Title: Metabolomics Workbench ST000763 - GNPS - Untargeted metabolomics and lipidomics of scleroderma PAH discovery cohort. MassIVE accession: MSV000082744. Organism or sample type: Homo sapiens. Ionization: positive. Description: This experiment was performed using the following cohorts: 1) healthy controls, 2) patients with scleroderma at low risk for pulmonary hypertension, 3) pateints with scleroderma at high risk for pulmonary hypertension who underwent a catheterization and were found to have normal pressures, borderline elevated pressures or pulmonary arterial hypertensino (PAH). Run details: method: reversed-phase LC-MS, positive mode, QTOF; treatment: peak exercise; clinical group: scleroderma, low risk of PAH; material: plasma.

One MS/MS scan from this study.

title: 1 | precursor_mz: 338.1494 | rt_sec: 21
265.0858[999] (C17H13O3+)
293.0787[688]
266.0932[564] (C15H12N3O2+)
177.0354[265]
179.0324[255]
221.0975[137] (C16H13O+)
220.0894[63]
285.0348[58]
219.0819[51] (C16H11O+)
71.0355[50]
88.0606[50]
248.0830[37]
232.0333[31]
249.0914[24]
ID: Likely Zolpidem carboxylic acid, Cc1ccc2nc(-c3ccc(C(=O)O)cc3)c(CC(=O)N(C)C)n2c1 or a close isomer (C19H19N3O3, [M+H]+). Class: Azoles. This scan alone may not settle the call. (p = 0.82).
Possible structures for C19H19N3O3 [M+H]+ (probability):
Zolpidem carboxylic acid, Cc1ccc2nc(-c3ccc(C(=O)O)cc3)c(CC(=O)N(C)C)n2c1: 27%
Cc1ccc(-c2nc3ccc(C(=O)O)cn3c2CC(=O)N(C)C)cc1: 12%
something else: 61%
